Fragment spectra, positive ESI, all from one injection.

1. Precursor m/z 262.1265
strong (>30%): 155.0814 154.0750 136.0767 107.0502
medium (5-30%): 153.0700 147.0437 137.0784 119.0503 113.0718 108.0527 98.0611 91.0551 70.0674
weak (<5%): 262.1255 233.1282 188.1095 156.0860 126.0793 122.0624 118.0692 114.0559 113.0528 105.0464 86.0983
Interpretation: Likely cyclo(tyrosyl-prolyl), O=C1NC(Cc2ccc(O)cc2)C(=O)N2CCCC12 or a close isomer (C14H16N2O3, [M+H]+). What was isolated is the M+1 isotope of that ion. Confidence 0.80. Eluted at 1.5 min.

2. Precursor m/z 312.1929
strong (>30%): 213.1245 [C10H17N2O3+ (C5H9NO lost)] 169.1350 [C9H17N2O+] 149.0604 [C9H9O2+] 105.0345 [C7H5O+] 70.0667 [C4H8N+]
medium (5-30%): 197.1288 [C10H17N2O2+] 188.0714 116.0712 [C5H10NO2+]
weak (<5%): 248.1304 215.1394 [C10H19N2O3+ (C5H7NO lost)] 214.1287 170.1384 150.0638 146.0589 72.0824 71.0698
Interpretation: Likely Val-pro-pro, CC(C)C(N)C(=O)N1CCCC1C(=O)N1CCCC1C(=O)O or a close isomer (C15H25N3O4, [M+H]+). Confidence 0.77. Eluted at 0.9 min.
Ranked candidates for C15H25N3O4 [M+H]+: Val-pro-pro, CC(C)C(N)C(=O)N1CCCC1C(=O)N1CCCC1C(=O)O, p=0.77; other, p=0.23

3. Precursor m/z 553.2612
strong (>30%): 355.1900 307.1645
medium (5-30%): 535.2537 [C23H39N2O12+ (H2O lost)] 519.2442 518.2441 517.2422 [C23H37N2O11+ (2 H2O lost)] 393.1928 392.1939 [C17H30NO9+] 373.1972 [C17H29N2O7+] 356.1897 [C21H26NO4+] 338.1116 [C12H20NO10+] 337.1787 337.1047 309.1770 308.1697 244.1289 230.1402 [C11H20NO4+] 229.1553 [C11H21N2O3+] 213.1387 [C14H17N2+] 212.1282 [C11H18NO3+] 203.1063 [C13H15O2+] 196.1325 [C11H18NO2+] 194.1177 [C11H16NO2+] 170.0836 [C8H12NO3+] 164.1052 136.0764 [C8H10NO+] 116.0717 [C5H10NO2+]
weak (<5%): 319.1745 [C15H27O7+]
Interpretation: Tentative composition C23H41N2O13+. Confidence 0.52. Eluted at 1.3 min.

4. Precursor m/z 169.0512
strong (>30%): 126.0317 111.0086 [C5H3O3+ (C3H6O lost)]
medium (5-30%): 141.0564 [C7H9O3+ (CO lost)] 124.0149 84.9629 68.9976 [C3HO2+]
Interpretation: Tentatively 2,6-Dimethoxyquinone, COC1=CC(=O)C=C(OC)C1=O (C8H8O4, [M+H]+). Likely class: Organooxygen compounds. Confidence 0.60. Eluted at 1.6 min.
Ranked candidates for C8H8O4 [M+H]+: 2,6-Dimethoxyquinone, COC1=CC(=O)C=C(OC)C1=O, p=0.60; 2,5-Dimethoxy-1,4-benzoquinone, COC1=CC(=O)C(OC)=CC1=O, p=0.14; 4,5-dimethoxycyclohexa-3,5-diene-1,2-dione, COC1=CC(=O)C(=O)C=C1OC, p=0.05; 3,5-dimethoxycyclohexa-3,5-diene-1,2-dione, COC1=CC(=O)C(=O)C(OC)=C1, p=0.04; other, p=0.17

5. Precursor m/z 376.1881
strong (>30%): 233.1299 [C13H17N2O2+] 136.0767 [C8H10NO+] 116.0721 [C5H10NO2+] 70.0668 [C4H8N+]
medium (5-30%): 279.1363 [C14H19N2O4+ (C5H7NO lost)] 261.1232 [C14H17N2O3+] 234.1320 149.0610 [C9H9O2+] 143.1185 [C7H15N2O+] 137.0816
weak (<5%): 280.1403 262.1223 233.0817 205.1203 185.0948 171.1093 167.0814 150.0644 137.0607 [C8H9O2+] 120.0843 119.0487 117.0737 105.0340 [C7H5O+] 86.1000 72.0820 71.0716
Interpretation: [M+H]+ of C19H25N3O5; a weak lead is Pro-Tyr-Pro, O=C(NC(Cc1ccc(O)cc1)C(=O)N1CCCC1C(=O)O)C1CCCN1 or something close to it. Confidence 0.62. Eluted at 1.2 min.
Ranked candidates for C19H25N3O5 [M+H]+: Pro-Tyr-Pro, O=C(NC(Cc1ccc(O)cc1)C(=O)N1CCCC1C(=O)O)C1CCCN1, p=0.62; Tyr-Pro-Pro, NC(Cc1ccc(O)cc1)C(=O)N1CCCC1C(=O)N1CCCC1C(=O)O, p=0.08; other, p=0.30

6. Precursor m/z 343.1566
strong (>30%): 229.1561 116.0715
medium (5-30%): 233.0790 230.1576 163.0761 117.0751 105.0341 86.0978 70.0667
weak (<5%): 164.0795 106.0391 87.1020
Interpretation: Low-mass fragments fit 116.0715 C5H10NO2+, 86.0978 C5H12N+, 70.0667 C4H8N+. Possible markers: 86.0978 (leucine or isoleucine immonium). Eluted at 1.1 min.

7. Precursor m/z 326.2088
strong (>30%): 213.1245 [C10H17N2O3+] 116.0716 [C5H10NO2+]
medium (5-30%): 214.1277 183.1512 [C10H19N2O+] 114.0917 [C6H12NO+] 86.0968 [C5H12N+] 70.0675
weak (<5%): 213.0804 211.1471 117.0747 98.0629
Interpretation: [M+H]+ of C16H27N3O4; a weak lead is Ile-Pro-Pro, CCC(C)C(N)C(=O)N1CCCC1C(=O)N1CCCC1C(=O)O or something close to it. Likely class: Polypeptides. Confidence 0.52. Eluted at 1.2 min.
Ranked candidates for C16H27N3O4 [M+H]+: Ile-Pro-Pro, CCC(C)C(N)C(=O)N1CCCC1C(=O)N1CCCC1C(=O)O, p=0.34; Leu-Pro-Pro, CC(C)CC(N)C(=O)N1CCCC1C(=O)N1CCCC1C(=O)O, p=0.30; other, p=0.36

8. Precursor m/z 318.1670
strong (>30%): 189.1241 [C8H17N2O3+] 188.0714 [C11H10NO2+] 150.0639 149.0609 [C9H9O2+] 146.0613 [C9H8NO+] 143.1190 [C7H15N2O+] 141.0676 [C6H9N2O2+] 132.1031 [C6H14NO2+] 105.0347 [C7H5O+] 86.0974 [C5H12N+] 84.0452 [C4H6NO+]
medium (5-30%): 259.1156 205.0998 [C11H13N2O2+] 189.0754 183.1055 173.1308 [C8H17N2O2+] 171.1134 [C8H15N2O2+] 169.0623 [C7H9N2O3+] 159.0794 144.1204 144.0836 133.1060 132.0749 127.0883 [C6H11N2O+] 113.0746 106.0382 102.0560 [C4H8NO2+] 96.0456 [C5H6NO+]
weak (<5%): 215.0244 163.0252 [C5H7O6+] 103.0587 87.1012
Interpretation: Tentative composition C13H24N3O6+. The call may need more than this one scan. Confidence 0.65. Eluted at 1.0 min.

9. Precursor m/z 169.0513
strong (>30%): 126.0332 111.0086 [C5H3O3+ (C3H6O lost)]
medium (5-30%): 142.0625 141.0568 [C7H9O3+ (CO lost)] 112.0102 111.0455 [C6H7O2+ (C2H2O2 lost)] 84.9604 68.9998
weak (<5%): 124.0172 110.9450 108.0215 102.9703 79.0567
Interpretation: Tentatively 2,6-Dimethoxyquinone, COC1=CC(=O)C=C(OC)C1=O (C8H8O4, [M+H]+). Confidence 0.60. Eluted at 1.7 min.
Ranked candidates for C8H8O4 [M+H]+: 2,6-Dimethoxyquinone, COC1=CC(=O)C=C(OC)C1=O, p=0.60; 2,5-Dimethoxy-1,4-benzoquinone, COC1=CC(=O)C(OC)=CC1=O, p=0.14; 4,5-dimethoxycyclohexa-3,5-diene-1,2-dione, COC1=CC(=O)C(=O)C=C1OC, p=0.05; 3,5-dimethoxycyclohexa-3,5-diene-1,2-dione, COC1=CC(=O)C(=O)C(OC)=C1, p=0.04; other, p=0.17

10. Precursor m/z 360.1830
strong (>30%): 163.0760 [C10H11O2+] 105.0345 [C7H5O+]
medium (5-30%): 229.1544 181.0966 171.0762 164.0811 137.0605 [C8H9O2+] 116.0709 106.0380
weak (<5%): 219.0786 149.0609 [C9H9O2+] 127.0897 91.0408 72.0829 70.0673
Interpretation: Tentatively Di(propylene glycol) dibenzoate, CC(COCC(C)OC(=O)c1ccccc1)OC(=O)c1ccccc1 (C20H22O5, [M+NH4]+). Confidence 0.61. Eluted at 1.3 min.
Ranked candidates for C20H22O5 [M+NH4]+: Di(propylene glycol) dibenzoate, CC(COCC(C)OC(=O)c1ccccc1)OC(=O)c1ccccc1, p=0.61; 2-(2-benzoyloxypropoxy)propyl benzoate, CC(COC(=O)c1ccccc1)OCC(C)OC(=O)c1ccccc1, p=0.14; 2-(1-benzoyloxypropan-2-yloxy)propyl benzoate, CC(COC(=O)c1ccccc1)OC(C)COC(=O)c1ccccc1, p=0.06; 3-(3-benzoyloxypropoxy)propyl benzoate, O=C(OCCCOCCCOC(=O)c1ccccc1)c1ccccc1, p=0.04; other, p=0.15

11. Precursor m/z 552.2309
strong (>30%): 203.1040 [C8H15N2O4+] 136.0763 [C8H10NO+]
medium (5-30%): 366.1696 337.1076 [C15H17N2O7+] 307.1679 [C16H23N2O4+] 205.0987 [C11H13N2O2+] 204.1066 189.0758 188.0713 [C11H10NO2+] 187.0717 [C7H11N2O4+] 159.0774 [C6H11N2O3+] 137.0803 70.0659 [C4H8N+]
weak (<5%): 365.1093 338.1101 230.1367 213.1263 190.0773 146.0620 116.0676
Interpretation: [M+H]+ of C24H33N5O10; a weak lead is CC(NC(=O)C(N)CC(=O)O)C(=O)NC(Cc1ccc(O)cc1)C(=O)N1CCCC1C(=O)NC(CO)C(=O)O or something close to it. Confidence 0.51. Eluted at 0.9 min.
Ranked candidates for C24H33N5O10 [M+H]+: CC(NC(=O)C(N)CC(=O)O)C(=O)NC(Cc1ccc(O)cc1)C(=O)N1CCCC1C(=O)NC(CO)C(=O)O, p=0.14; other, p=0.86

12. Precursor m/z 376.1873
strong (>30%): 233.1301 [C13H17N2O2+] 136.0768 [C8H10NO+] 116.0720 [C5H10NO2+]
medium (5-30%): 279.1332 [C14H19N2O4+ (C5H7NO lost)] 261.1262 [C14H17N2O3+] 234.1347 185.0949 [C8H13N2O3+] 149.0613 [C9H9O2+] 137.0797 70.0665 [C4H8N+]
weak (<5%): 280.1405 262.1271 229.1553 167.0820 140.0710 117.0758 105.0350 [C7H5O+]
Interpretation: [M+H]+ of C19H25N3O5; a weak lead is Pro-Tyr-Pro, O=C(NC(Cc1ccc(O)cc1)C(=O)N1CCCC1C(=O)O)C1CCCN1 or something close to it. Confidence 0.62. Eluted at 1.2 min.
Ranked candidates for C19H25N3O5 [M+H]+: Pro-Tyr-Pro, O=C(NC(Cc1ccc(O)cc1)C(=O)N1CCCC1C(=O)O)C1CCCN1, p=0.62; Tyr-Pro-Pro, NC(Cc1ccc(O)cc1)C(=O)N1CCCC1C(=O)N1CCCC1C(=O)O, p=0.08; other, p=0.30

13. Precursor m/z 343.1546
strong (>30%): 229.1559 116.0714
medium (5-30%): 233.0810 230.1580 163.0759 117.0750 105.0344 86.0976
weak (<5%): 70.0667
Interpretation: Low-mass fragments fit 116.0714 C5H10NO2+, 86.0976 C5H12N+. Possible markers: 86.0976 (leucine or isoleucine immonium). Eluted at 1.1 min.

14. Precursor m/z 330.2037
strong (>30%): 217.1190 [C9H17N2O4+] 149.0606 [C9H9O2+]
medium (5-30%): 150.0634 116.0709 [C5H10NO2+] 105.0341 [C7H5O+] 86.0968 [C5H12N+] 70.0670 [C4H8N+]
weak (<5%): 218.1235 217.0787 187.1095 106.0389
Interpretation: Tentative composition C15H28N3O5+. Another ion of the same compound would help confirm this. Confidence 0.88. Eluted at 1.0 min.

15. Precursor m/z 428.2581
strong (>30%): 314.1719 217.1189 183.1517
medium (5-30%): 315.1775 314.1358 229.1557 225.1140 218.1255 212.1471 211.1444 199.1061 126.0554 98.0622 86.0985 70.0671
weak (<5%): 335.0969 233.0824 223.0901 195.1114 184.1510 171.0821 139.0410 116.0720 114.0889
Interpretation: Low-mass fragments fit 98.0622 C5H8NO+, 86.0985 C5H12N+, 70.0671 C4H8N+. Possible markers: 70.0671 (proline immonium). Ranked ion formulas (unconfirmed): C21H38N3O4S+, score 0.10. Eluted at 1.5 min.

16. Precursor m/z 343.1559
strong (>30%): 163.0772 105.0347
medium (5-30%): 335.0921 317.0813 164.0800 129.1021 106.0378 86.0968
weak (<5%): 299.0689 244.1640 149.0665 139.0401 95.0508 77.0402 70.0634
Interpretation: Low-mass fragments fit 86.0968 C5H12N+. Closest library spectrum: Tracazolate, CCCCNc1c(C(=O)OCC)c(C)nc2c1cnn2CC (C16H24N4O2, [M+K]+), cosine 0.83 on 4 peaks; too weak to name it. Eluted at 1.6 min.

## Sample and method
Sample origin: Homo sapiens
MS platform: maXis
Study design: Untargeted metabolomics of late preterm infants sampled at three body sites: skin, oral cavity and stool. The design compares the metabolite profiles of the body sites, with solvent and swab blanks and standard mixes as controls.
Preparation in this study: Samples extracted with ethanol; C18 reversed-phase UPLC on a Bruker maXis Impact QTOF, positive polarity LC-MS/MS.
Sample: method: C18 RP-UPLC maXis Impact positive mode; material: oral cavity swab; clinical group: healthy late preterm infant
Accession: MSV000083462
